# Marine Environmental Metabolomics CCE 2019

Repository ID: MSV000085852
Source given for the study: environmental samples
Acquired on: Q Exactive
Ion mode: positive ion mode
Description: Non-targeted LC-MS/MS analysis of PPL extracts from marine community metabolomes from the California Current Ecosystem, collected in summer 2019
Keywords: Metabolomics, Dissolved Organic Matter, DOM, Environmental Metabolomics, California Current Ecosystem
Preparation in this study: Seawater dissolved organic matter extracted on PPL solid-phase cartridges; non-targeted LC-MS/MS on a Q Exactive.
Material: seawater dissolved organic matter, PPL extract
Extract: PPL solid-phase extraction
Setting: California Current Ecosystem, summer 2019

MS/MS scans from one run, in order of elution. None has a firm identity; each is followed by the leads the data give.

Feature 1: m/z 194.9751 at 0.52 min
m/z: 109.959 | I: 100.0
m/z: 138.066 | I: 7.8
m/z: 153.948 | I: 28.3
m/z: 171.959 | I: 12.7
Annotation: Reads as inorganic or metal-containing ion. (p = 0.80)

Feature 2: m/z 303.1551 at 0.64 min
m/z: 83.061 | I: 47.6 (C4H7N2+)
m/z: 84.045 | I: 53.7 (C4H6NO+)
m/z: 95.050 | I: 38.8 (C6H7O+)
m/z: 98.060 | I: 50.6 (C5H8NO+)
m/z: 110.060 | I: 52.7 (C6H8NO+)
m/z: 111.045 | I: 32.7 (C6H7O2+)
m/z: 114.055 | I: 33.3 (C5H8NO2+)
m/z: 124.076 | I: 36.9 (C7H10NO+)
m/z: 126.056 | I: 39.5 (C6H8NO2+)
m/z: 127.039 | I: 32.6 (C6H7O3+)
m/z: 128.071 | I: 36.2 (C6H10NO2+)
m/z: 134.060 | I: 53.9 (C8H8NO+)
m/z: 137.060 | I: 34.5 (C8H9O2+)
m/z: 152.071 | I: 41.8 (C8H10NO2+)
m/z: 166.087 | I: 33.1 (C9H12NO2+)
m/z: 167.082 | I: 48.1 (C8H11N2O2+)
m/z: 194.082 | I: 49.7 (C10H12NO3+)
m/z: 203.082 | I: 31.8 (C11H11N2O2+)
m/z: 209.093 | I: 37.4 (C10H13N2O3+ (loss of C3H10O3))
m/z: 229.098 | I: 39.8
m/z: 230.102 | I: 58.0
m/z: 243.113 | I: 54.2
m/z: 243.135 | I: 36.3 (C11H19N2O4+ (loss of C2H4O2))
m/z: 253.121 | I: 35.9
m/z: 257.128 | I: 64.3
m/z: 258.149 | I: 50.9
m/z: 259.108 | I: 36.3
m/z: 259.144 | I: 94.5
m/z: 259.181 | I: 40.9
m/z: 271.076 | I: 87.4
m/z: 271.107 | I: 69.5
m/z: 271.131 | I: 53.0
m/z: 285.087 | I: 79.0
m/z: 285.123 | I: 100.0
m/z: 285.155 | I: 70.5
m/z: 286.144 | I: 63.3
Annotation: Ion formula probably C13H23N2O6+. Another ion of the same compound would help confirm this. (p = 0.63)

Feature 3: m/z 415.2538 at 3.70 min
m/z: 87.045 | I: 7.2 (C4H7O2+)
m/z: 89.060 | I: 100.0 (C4H9O2+ (*CCOCCO))
m/z: 133.086 | I: 57.9 (C6H13O3+ (*CCOCCOCCO))
m/z: 177.112 | I: 9.7 (C8H17O4+ (*CCOCCOCCOCCO))
m/z: 334.134 | I: 4.6
m/z: 362.131 | I: 5.3
m/z: 380.142 | I: 10.4
m/z: 398.151 | I: 7.7
Annotation: Likely Nonaethylene glycol, OCCOCCOCCOCCOCCOCCOCCOCCOCCO (C18H38O10, [M+H]+). Class: Organooxygen compounds. (p = 0.86).
Ranked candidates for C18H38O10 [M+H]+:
Nonaethylene glycol, OCCOCCOCCOCCOCCOCCOCCOCCOCCO (0.86)
something else (0.14)

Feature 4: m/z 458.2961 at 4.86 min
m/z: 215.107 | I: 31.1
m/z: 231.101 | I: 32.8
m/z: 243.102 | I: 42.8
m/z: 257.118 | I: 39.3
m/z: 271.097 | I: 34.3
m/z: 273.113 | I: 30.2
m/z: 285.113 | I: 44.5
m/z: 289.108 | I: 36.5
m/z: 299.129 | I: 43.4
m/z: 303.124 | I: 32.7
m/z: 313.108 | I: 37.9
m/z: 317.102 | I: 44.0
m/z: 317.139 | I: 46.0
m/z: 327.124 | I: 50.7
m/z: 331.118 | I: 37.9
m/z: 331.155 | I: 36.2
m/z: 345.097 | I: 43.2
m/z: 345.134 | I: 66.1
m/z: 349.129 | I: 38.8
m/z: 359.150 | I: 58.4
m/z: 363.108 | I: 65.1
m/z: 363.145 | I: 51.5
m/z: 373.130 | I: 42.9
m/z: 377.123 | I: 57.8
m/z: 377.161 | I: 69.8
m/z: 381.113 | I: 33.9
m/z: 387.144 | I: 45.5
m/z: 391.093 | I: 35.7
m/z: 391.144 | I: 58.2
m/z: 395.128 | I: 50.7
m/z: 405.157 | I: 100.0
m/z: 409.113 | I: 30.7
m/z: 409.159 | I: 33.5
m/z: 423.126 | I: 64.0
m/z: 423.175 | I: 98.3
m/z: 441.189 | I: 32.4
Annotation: Ion formula C20H44NO10+; adduct and structure open. A better scan would help confirm this. Much of the strong signal is not assigned to this ion.

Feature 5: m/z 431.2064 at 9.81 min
m/z: 81.070 | I: 19.4 (C6H9+)
m/z: 93.071 | I: 19.0 (C7H9+)
m/z: 95.086 | I: 19.4 (C7H11+)
m/z: 105.070 | I: 22.9 (C8H9+)
m/z: 107.086 | I: 19.7 (C8H11+)
m/z: 109.065 | I: 24.8 (C7H9O+)
m/z: 119.086 | I: 25.2 (C9H11+)
m/z: 121.102 | I: 18.5 (C9H13+)
m/z: 133.101 | I: 25.1 (C10H13+)
m/z: 145.101 | I: 19.3 (C11H13+)
m/z: 147.117 | I: 16.3 (C11H15+)
m/z: 157.101 | I: 27.0 (C12H13+)
m/z: 159.117 | I: 20.1 (C12H15+)
m/z: 161.097 | I: 23.3 (C11H13O+)
m/z: 171.116 | I: 22.8
m/z: 173.097 | I: 17.7 (C12H13O+)
m/z: 183.117 | I: 16.2 (C14H15+)
m/z: 199.112 | I: 17.5 (C14H15O+)
m/z: 209.133 | I: 22.6 (C16H17+)
m/z: 211.112 | I: 16.0 (C15H15O+)
m/z: 215.108 | I: 16.9 (C14H15O2+)
m/z: 223.113 | I: 16.5 (C16H15O+)
m/z: 223.149 | I: 16.0 (C17H19+)
m/z: 225.129 | I: 18.6
m/z: 229.123 | I: 22.0 (C15H17O2+)
m/z: 237.128 | I: 18.9 (C17H17O+)
m/z: 251.143 | I: 17.8 (C18H19O+)
m/z: 279.138 | I: 23.2 (C19H19O2+)
m/z: 293.154 | I: 19.5 (C20H21O2+)
m/z: 297.149 | I: 18.8 (C19H21O3+)
m/z: 311.165 | I: 17.8 (C20H23O3+)
m/z: 339.160 | I: 27.1 (C21H23O4+ (loss of C3H8O3))
m/z: 353.176 | I: 18.9 (C22H25O4+ (loss of C2H6O3))
m/z: 353.212 | I: 16.0 (C23H29O3+ (loss of CH2O4))
m/z: 399.180 | I: 25.6 (C23H27O6+ (loss of CH4O))
m/z: 431.206 | I: 100.0 (C24H31O7+ (precursor))
Annotation: Ion formula probably C24H31O7+. (p = 0.84)

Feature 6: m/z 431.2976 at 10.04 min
m/z: 75.000 | I: 6.4
m/z: 81.071 | I: 5.7 (C6H9+)
m/z: 93.070 | I: 5.3 (C7H9+)
m/z: 95.086 | I: 6.0 (C7H11+)
m/z: 98.985 | I: 100.0
m/z: 107.086 | I: 7.6 (C8H11+)
m/z: 109.065 | I: 6.6 (C7H9O+)
m/z: 119.086 | I: 8.4 (C9H11+)
m/z: 121.101 | I: 7.1 (C9H13+)
m/z: 133.101 | I: 10.5 (C10H13+)
m/z: 135.081 | I: 5.8 (C9H11O+)
m/z: 145.101 | I: 8.6 (C11H13+)
m/z: 147.081 | I: 5.5 (C10H11O+)
m/z: 157.101 | I: 6.2 (C12H13+)
m/z: 159.117 | I: 6.7 (C12H15+)
m/z: 171.117 | I: 8.2 (C13H15+)
m/z: 173.096 | I: 6.6 (C12H13O+)
m/z: 183.117 | I: 7.0 (C14H15+)
m/z: 197.133 | I: 6.0 (C15H17+)
m/z: 199.112 | I: 5.5
m/z: 208.953 | I: 13.1
m/z: 209.133 | I: 6.2
m/z: 210.951 | I: 5.7
m/z: 211.112 | I: 5.6
m/z: 225.127 | I: 7.0
m/z: 229.123 | I: 5.3
m/z: 243.138 | I: 5.8
m/z: 251.144 | I: 5.3
m/z: 265.160 | I: 6.1
m/z: 284.158 | I: 6.2
m/z: 311.165 | I: 6.0
m/z: 339.159 | I: 5.9
m/z: 353.211 | I: 5.6
m/z: 371.184 | I: 7.4
m/z: 399.176 | I: 7.8
m/z: 431.296 | I: 5.5 (C21H44NaO7+ (precursor))
Annotation: Ion C21H44NaO7+, likely [M+Na]+ of C21H44O7; structure open. Another ion of the same compound would help confirm this. (p = 0.85)

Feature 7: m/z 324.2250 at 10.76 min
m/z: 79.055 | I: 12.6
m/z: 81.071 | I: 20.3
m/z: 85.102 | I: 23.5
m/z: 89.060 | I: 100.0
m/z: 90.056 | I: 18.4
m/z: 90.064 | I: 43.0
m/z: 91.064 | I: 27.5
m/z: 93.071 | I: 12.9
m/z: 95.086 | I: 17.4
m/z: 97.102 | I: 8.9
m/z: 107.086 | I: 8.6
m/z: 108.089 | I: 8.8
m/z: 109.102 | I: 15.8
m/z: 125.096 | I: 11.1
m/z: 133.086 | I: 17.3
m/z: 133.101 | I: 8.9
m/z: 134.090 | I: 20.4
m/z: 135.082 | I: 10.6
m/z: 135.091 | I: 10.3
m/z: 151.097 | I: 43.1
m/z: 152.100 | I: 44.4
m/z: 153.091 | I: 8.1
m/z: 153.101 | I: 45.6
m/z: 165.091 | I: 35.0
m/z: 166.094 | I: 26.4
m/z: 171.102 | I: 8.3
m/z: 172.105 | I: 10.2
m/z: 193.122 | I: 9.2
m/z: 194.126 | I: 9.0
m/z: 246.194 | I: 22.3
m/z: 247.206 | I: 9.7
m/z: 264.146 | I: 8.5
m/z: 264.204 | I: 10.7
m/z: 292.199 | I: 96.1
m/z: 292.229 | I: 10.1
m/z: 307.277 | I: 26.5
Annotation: Mass differences fit CH4O to 292.199, C2H4O2 to 264.204. Fragments with one fitting formula: 171.102 C9H15O3+, 133.086 C6H13O3+, 125.096 C8H13O+, 109.102 C8H13+, 107.086 C8H11+, 97.102 C7H13+, 95.086 C7H11+, 93.071 C7H9+, 90.056 C3H8NO2+, 89.060 C4H9O2+, 85.102 C6H13+, 81.071 C6H9+, 79.055 C6H7+. Possible markers: 133.086 (polyethylene glycol unit), 89.060 (polyethylene glycol unit). Formula: undetermined. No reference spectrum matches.

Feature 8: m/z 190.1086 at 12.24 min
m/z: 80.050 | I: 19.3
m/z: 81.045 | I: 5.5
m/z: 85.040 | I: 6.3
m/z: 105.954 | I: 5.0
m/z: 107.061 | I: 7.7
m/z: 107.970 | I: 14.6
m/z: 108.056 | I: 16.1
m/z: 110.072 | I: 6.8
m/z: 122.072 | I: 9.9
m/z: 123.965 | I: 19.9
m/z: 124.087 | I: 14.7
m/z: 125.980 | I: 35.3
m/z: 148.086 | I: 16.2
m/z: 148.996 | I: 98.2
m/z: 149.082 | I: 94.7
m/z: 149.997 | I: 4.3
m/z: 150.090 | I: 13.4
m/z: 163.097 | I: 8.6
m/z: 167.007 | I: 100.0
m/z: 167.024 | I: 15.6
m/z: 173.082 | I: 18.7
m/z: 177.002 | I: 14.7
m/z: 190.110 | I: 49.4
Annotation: Ion formula C9H12N5+; adduct and structure open. A better scan would help confirm this. Much of the strong signal is not assigned to this ion.
